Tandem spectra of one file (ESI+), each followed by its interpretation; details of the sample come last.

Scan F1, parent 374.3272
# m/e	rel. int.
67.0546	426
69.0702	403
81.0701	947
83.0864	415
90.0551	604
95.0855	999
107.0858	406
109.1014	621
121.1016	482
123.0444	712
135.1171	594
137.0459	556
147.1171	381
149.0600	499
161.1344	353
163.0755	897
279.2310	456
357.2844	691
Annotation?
Tentative composition C21H44NO4+. Estimated probability 0.74. Retention time: 312 s.
Assigned peaks: 279.2310: C18H31O2+ loss of C3H13NO2 | 147.1171: C11H15+ | 135.1171: C10H15+ | 123.0444: C7H7O2+ | 121.1016: C9H13+ | 109.1014: C8H13+ | 107.0858: C8H11+ | 95.0855: C7H11+ | 83.0864: C6H11+ | 81.0701: C6H9+ | 69.0702: C5H9+ | 67.0546: C5H7+

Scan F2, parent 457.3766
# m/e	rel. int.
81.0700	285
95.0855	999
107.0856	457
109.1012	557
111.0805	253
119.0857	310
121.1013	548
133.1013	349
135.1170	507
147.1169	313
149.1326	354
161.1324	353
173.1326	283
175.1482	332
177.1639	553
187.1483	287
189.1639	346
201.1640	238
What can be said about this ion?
Tentative composition C24H49N4O4+. Another ion of the same compound would help confirm this. Estimated probability 0.58. Retention time: 315 s.
Assigned peaks: 201.1640: C15H21+ | 189.1639: C14H21+ | 187.1483: C14H19+ | 177.1639: C13H21+ | 175.1482: C13H19+ | 173.1326: C13H17+ | 161.1324: C12H17+ | 149.1326: C11H17+ | 147.1169: C11H15+ | 135.1170: C10H15+ | 133.1013: C10H13+ | 121.1013: C9H13+ | 119.0857: C9H11+ | 111.0805: C7H11O+ | 109.1012: C8H13+ | 107.0856: C8H11+ | 95.0855: C7H11+ | 81.0700: C6H9+

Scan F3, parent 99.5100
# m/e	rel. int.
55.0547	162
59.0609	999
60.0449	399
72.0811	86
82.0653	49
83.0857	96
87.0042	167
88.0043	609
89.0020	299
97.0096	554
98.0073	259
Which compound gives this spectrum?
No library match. No formula scored well. Retention time: 322 s.

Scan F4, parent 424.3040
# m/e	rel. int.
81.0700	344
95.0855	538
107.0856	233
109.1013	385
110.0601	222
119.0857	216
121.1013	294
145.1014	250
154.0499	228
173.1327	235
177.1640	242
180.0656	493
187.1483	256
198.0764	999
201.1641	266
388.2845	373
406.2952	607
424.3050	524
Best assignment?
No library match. No formula scored well. Losses from the precursor: H2O to 406.2952, 2 H2O to 388.2845. By mass alone: 173.1327 C13H17+, 145.1014 C11H13+, 121.1013 C9H13+, 119.0857 C9H11+, 109.1013 C8H13+, 107.0856 C8H11+, 95.0855 C7H11+, 81.0700 C6H9+. Retention time: 322 s.

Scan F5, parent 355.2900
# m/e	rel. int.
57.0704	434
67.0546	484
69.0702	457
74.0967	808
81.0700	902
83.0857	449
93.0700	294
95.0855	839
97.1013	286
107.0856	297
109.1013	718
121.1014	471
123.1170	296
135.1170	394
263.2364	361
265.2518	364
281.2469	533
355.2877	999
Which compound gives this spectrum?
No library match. No formula scored well. By mass alone: 135.1170 C10H15+, 123.1170 C9H15+, 121.1014 C9H13+, 109.1013 C8H13+, 107.0856 C8H11+, 97.1013 C7H13+, 95.0855 C7H11+, 93.0700 C7H9+, 83.0857 C6H11+, 81.0700 C6H9+, 74.0967 C4H12N+, 69.0702 C5H9+, 67.0546 C5H7+, 57.0704 C4H9+. Retention time: 325 s.

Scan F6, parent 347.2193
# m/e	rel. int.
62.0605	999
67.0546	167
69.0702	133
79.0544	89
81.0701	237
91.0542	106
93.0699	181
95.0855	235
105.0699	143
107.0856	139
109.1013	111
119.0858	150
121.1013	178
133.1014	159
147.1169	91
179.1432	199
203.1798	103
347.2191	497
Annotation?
Tentative composition C19H32NaO4+. Another ion of the same compound would help confirm this. Estimated probability 0.77. Retention time: 328 s.
Assigned peaks: 347.2191: precursor | 203.1798: C15H23+ | 179.1432: C12H19O+ | 147.1169: C11H15+ | 133.1014: C10H13+ | 121.1013: C9H13+ | 119.0858: C9H11+ | 109.1013: C8H13+ | 107.0856: C8H11+ | 105.0699: C8H9+ | 95.0855: C7H11+ | 93.0699: C7H9+ | 91.0542: C7H7+ | 81.0701: C6H9+ | 79.0544: C6H7+ | 69.0702: C5H9+ | 67.0546: C5H7+

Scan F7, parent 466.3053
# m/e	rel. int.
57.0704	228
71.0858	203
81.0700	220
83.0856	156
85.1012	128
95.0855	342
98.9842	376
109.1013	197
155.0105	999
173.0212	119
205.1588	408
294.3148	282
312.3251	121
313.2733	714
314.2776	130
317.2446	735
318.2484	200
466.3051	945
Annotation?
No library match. No formula scored well. By mass alone: 109.1013 C8H13+, 95.0855 C7H11+, 85.1012 C6H13+, 83.0856 C6H11+, 81.0700 C6H9+, 71.0858 C5H11+, 57.0704 C4H9+. Retention time: 328 s.

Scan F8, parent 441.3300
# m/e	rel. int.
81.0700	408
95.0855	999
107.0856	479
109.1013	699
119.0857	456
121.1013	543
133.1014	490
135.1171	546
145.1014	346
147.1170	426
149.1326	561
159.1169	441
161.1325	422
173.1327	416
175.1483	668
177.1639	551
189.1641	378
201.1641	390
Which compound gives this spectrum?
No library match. Formula candidates: C24H45N2O5+ (score 0.13, explains 100%). By mass alone: 173.1327 C13H17+, 161.1325 C12H17+, 159.1169 C12H15+, 149.1326 C11H17+, 147.1170 C11H15+, 145.1014 C11H13+, 135.1171 C10H15+, 133.1014 C10H13+, 121.1013 C9H13+, 119.0857 C9H11+, 109.1013 C8H13+, 107.0856 C8H11+, 95.0855 C7H11+, 81.0700 C6H9+. Retention time: 328 s.

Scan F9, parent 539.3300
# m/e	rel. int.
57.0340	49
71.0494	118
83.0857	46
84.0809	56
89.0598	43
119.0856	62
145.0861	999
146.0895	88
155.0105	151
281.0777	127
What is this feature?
Tentative composition C26H52O9P+. Retention time: 332 s.
Assigned peaks: 281.0777: C10H18O7P+ | 155.0105: C3H8O5P+ | 145.0861: C7H13O3+ | 119.0856: C9H11+ | 89.0598: C4H9O2+ | 83.0857: C6H11+ | 71.0494: C4H7O+ | 57.0340: C3H5O+

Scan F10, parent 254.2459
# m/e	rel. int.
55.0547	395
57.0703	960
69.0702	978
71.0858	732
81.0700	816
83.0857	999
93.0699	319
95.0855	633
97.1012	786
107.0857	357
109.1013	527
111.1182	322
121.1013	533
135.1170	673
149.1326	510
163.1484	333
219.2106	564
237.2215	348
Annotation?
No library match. Formula candidates: C16H32NO+ (score 0.44, explains 91%). Losses from the precursor: H2O + NH3 to 219.2106. By mass alone: 109.1013 C8H13+, 97.1012 C7H13+, 95.0855 C7H11+, 83.0857 C6H11+, 81.0700 C6H9+, 71.0858 C5H11+, 69.0702 C5H9+. Retention time: 333 s.

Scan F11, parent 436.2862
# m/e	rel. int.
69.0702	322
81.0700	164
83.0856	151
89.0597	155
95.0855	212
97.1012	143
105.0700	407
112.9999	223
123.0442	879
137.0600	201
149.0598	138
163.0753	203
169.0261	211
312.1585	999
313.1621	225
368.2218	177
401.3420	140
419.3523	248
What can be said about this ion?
Ion C28H38NO3+, likely [M+H]+ of C28H37NO3; structure open. This scan alone may not settle the call. Estimated probability 0.73. Retention time: 333 s.
Assigned peaks: 368.2218: C23H30NO3+ loss of C5H8 | 312.1585: C19H22NO3+ | 163.0753: C10H11O2+ | 149.0598: C9H9O2+ | 137.0600: C8H9O2+ | 123.0442: C7H7O2+ | 105.0700: C8H9+ | 97.1012: C7H13+ | 95.0855: C7H11+ | 83.0856: C6H11+ | 81.0700: C6H9+ | 69.0702: C5H9+

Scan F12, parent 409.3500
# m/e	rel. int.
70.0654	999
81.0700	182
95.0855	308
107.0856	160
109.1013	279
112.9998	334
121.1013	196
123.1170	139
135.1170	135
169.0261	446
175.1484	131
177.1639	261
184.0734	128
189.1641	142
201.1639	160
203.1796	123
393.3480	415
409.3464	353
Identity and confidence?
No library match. No formula scored well. By mass alone: 135.1170 C10H15+, 123.1170 C9H15+, 121.1013 C9H13+, 109.1013 C8H13+, 107.0856 C8H11+, 95.0855 C7H11+, 81.0700 C6H9+, 70.0654 C4H8N+. Commonly read as 70.0654 (proline immonium), though other structures fit. Retention time: 334 s.

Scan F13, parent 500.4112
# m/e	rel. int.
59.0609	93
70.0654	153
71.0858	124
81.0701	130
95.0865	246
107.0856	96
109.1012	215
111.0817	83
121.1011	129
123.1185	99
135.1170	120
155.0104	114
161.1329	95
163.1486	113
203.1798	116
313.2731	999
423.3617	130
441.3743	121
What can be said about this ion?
Tentative composition C32H54NO3+. Estimated probability 0.55. Retention time: 336 s.
Assigned peaks: 441.3743: C30H49O2+ loss of C2H5NO | 423.3617: C30H47O+ loss of C2H7NO2 | 313.2731: C19H37O3+ | 203.1798: C15H23+ | 163.1486: C12H19+ | 161.1329: C12H17+ | 135.1170: C10H15+ | 121.1011: C9H13+ | 111.0817: C7H11O+ | 109.1012: C8H13+ | 107.0856: C8H11+ | 95.0865: C7H11+ | 81.0701: C6H9+ | 71.0858: C5H11+ | 70.0654: C4H8N+

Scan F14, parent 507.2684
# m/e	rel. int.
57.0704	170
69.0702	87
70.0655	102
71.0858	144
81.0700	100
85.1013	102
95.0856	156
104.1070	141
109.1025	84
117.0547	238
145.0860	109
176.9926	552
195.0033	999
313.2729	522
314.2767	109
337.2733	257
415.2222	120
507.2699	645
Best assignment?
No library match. No formula scored well. By mass alone: 117.0547 C5H9O3+, 109.1025 C8H13+, 104.1070 C5H14NO+, 95.0856 C7H11+, 85.1013 C6H13+, 81.0700 C6H9+, 71.0858 C5H11+, 70.0655 C4H8N+, 69.0702 C5H9+, 57.0704 C4H9+. Retention time: 337 s.

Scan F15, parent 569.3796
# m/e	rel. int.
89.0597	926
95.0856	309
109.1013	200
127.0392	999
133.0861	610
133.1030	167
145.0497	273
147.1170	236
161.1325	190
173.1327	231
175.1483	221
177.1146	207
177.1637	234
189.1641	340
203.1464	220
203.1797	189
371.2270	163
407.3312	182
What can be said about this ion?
Tentative composition C35H53O6+. Estimated probability 0.74. Retention time: 337 s.
Assigned peaks: 407.3312: C29H43O+ | 203.1797: C15H23+ | 189.1641: C14H21+ | 177.1637: C13H21+ | 175.1483: C13H19+ | 173.1327: C13H17+ | 161.1325: C12H17+ | 147.1170: C11H15+ | 145.0497: C6H9O4+ | 127.0392: C6H7O3+ | 109.1013: C8H13+ | 95.0856: C7H11+

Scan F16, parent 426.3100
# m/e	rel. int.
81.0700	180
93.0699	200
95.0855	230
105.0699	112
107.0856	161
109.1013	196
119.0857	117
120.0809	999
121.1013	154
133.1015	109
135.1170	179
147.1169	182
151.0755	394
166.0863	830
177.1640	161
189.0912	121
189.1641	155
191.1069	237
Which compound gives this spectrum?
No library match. Formula candidates: C26H40N3O2+ (score 0.11, explains 100%). By mass alone: 147.1169 C11H15+, 135.1170 C10H15+, 133.1015 C10H13+, 121.1013 C9H13+, 120.0809 C8H10N+, 119.0857 C9H11+, 109.1013 C8H13+, 107.0856 C8H11+, 105.0699 C8H9+, 95.0855 C7H11+, 93.0699 C7H9+, 81.0700 C6H9+. Commonly read as 120.0809 (phenylalanine immonium), though other structures fit. Retention time: 341 s.

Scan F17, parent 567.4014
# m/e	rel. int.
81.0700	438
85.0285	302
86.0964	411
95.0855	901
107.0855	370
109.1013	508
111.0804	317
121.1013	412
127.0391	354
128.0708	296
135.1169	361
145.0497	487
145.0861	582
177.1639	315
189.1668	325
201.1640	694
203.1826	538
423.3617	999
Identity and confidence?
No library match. Formula candidates: C31H55N2O7+ (score 0.11, explains 90%). By mass alone: 135.1169 C10H15+, 121.1013 C9H13+, 109.1013 C8H13+, 107.0855 C8H11+, 95.0855 C7H11+, 86.0964 C5H12N+, 85.0285 C4H5O2+, 81.0700 C6H9+. Commonly read as 86.0964 (leucine or isoleucine immonium), though other structures fit. Retention time: 343 s.

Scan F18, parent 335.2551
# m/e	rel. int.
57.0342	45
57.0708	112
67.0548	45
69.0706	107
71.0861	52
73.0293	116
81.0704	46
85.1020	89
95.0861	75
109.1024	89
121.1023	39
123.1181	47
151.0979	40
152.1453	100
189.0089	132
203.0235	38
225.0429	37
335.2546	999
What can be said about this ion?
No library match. No formula scored well. By mass alone: 123.1181 C9H15+, 121.1023 C9H13+, 109.1024 C8H13+, 95.0861 C7H11+, 85.1020 C6H13+, 81.0704 C6H9+, 73.0293 C3H5O2+, 71.0861 C5H11+, 69.0706 C5H9+, 67.0548 C5H7+, 57.0708 C4H9+, 57.0342 C3H5O+. Retention time: 347 s.

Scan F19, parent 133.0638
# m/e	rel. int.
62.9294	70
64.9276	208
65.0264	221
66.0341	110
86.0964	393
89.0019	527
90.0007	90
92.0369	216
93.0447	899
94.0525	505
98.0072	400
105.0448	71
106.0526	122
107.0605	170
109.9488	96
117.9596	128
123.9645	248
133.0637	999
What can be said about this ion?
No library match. No formula scored well. Losses from the precursor: HCN to 106.0526. By mass alone: 86.0964 C5H12N+, 66.0341 C4H4N+. Commonly read as 86.0964 (leucine or isoleucine immonium), though other structures fit. Retention time: 359 s.

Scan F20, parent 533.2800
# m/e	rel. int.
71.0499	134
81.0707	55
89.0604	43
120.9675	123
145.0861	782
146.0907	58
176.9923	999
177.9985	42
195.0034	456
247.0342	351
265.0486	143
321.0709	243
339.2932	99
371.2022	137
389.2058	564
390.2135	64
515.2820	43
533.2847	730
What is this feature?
Tentative composition C24H47NaO9P+. Retention time: 401 s.
Assigned peaks: 533.2847: precursor | 321.0709: C10H19NaO8P+ | 247.0342: C7H13NaO6P+ | 195.0034: C3H9NaO6P+ | 176.9923: C3H7NaO5P+ | 145.0861: C7H13O3+ | 120.9675: C2H2O4P+ | 89.0604: C4H9O2+ | 81.0707: C6H9+ | 71.0499: C4H7O+

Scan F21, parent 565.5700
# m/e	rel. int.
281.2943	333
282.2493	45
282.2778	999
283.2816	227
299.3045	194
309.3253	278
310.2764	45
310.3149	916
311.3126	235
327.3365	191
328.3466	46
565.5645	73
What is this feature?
Likely N-[2-(hexadecanoylamino)ethyl]octadecanamide, CCCCCCCCCCCCCCCCCC(=O)NCCNC(=O)CCCCCCCCCCCCCCC or a close isomer (C36H72N2O2, [M+H]+). Likely class: Fatty Acyls. Estimated probability 0.73. Retention time: 427 s.
Candidates for C36H72N2O2 [M+H]+, with the chance of each: 0.73 N-[2-(hexadecanoylamino)ethyl]octadecanamide, CCCCCCCCCCCCCCCCCC(=O)NCCNC(=O)CCCCCCCCCCCCCCC | 0.27 none of these
Assigned peaks: 565.5645: precursor | 327.3365: C20H43N2O+ | 310.2764: C19H36NO2+ | 309.3253: C20H41N2+ | 299.3045: C18H39N2O+ | 282.2778: C18H36NO+ | 281.2943: C18H37N2+

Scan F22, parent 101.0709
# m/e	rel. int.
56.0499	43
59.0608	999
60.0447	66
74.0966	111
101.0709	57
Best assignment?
Ion C4H9N2O+, likely [M+H]+ of C4H8N2O; structure open. Likely class: Carboxylic acids and derivatives. Estimated probability 0.82. Retention time: 464 s.
Candidates for C4H8N2O [M+H]+, with the chance of each: 0.10 N-(1-aminoethylidene)acetamide, CC(=O)N=C(C)N | 0.05 N-(methyliminomethyl)acetamide, CN=CNC(C)=O | 0.85 none of these
Assigned peaks: 101.0709: precursor | 60.0447: C2H6NO+ loss of C2H3N | 59.0608: C2H7N2+ loss of C2H2O | 56.0499: C3H6N+ loss of CH3NO

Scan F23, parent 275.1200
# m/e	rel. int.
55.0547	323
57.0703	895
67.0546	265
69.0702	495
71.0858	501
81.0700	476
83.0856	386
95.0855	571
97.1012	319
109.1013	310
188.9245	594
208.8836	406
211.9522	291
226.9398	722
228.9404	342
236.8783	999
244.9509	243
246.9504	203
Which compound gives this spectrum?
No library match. No formula scored well. By mass alone: 109.1013 C8H13+, 97.1012 C7H13+, 95.0855 C7H11+, 83.0856 C6H11+, 81.0700 C6H9+, 71.0858 C5H11+, 69.0702 C5H9+, 67.0546 C5H7+, 57.0703 C4H9+, 55.0547 C4H7+. Retention time: 467 s.

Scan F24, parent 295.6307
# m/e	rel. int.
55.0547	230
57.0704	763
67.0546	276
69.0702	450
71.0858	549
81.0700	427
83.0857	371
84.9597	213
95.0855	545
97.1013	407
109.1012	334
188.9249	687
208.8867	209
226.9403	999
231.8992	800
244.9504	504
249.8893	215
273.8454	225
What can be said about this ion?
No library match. No formula scored well. By mass alone: 95.0855 C7H11+, 83.0857 C6H11+, 81.0700 C6H9+, 71.0858 C5H11+, 69.0702 C5H9+, 67.0546 C5H7+, 57.0704 C4H9+, 55.0547 C4H7+. Retention time: 469 s.

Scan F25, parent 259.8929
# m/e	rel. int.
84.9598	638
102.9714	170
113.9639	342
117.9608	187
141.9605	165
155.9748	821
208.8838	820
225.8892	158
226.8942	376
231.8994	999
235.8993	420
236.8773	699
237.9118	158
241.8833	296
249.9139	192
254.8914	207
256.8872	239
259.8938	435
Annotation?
Reads as inorganic or metal-containing ion. Estimated probability 0.80. Retention time: 470 s.

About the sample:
Organism: Mus musculus
Mass spectrometer: Q Exactive
Preparation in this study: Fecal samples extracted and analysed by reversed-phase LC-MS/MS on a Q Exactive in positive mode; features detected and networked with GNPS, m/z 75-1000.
Treatment: air (control)
Genotype: Ldlr knockout
Method: RPLC positive mode Q Exactive
Health: healthy
Material: feces
Medium: high-fat diet
Time: age 10 weeks
Dataset: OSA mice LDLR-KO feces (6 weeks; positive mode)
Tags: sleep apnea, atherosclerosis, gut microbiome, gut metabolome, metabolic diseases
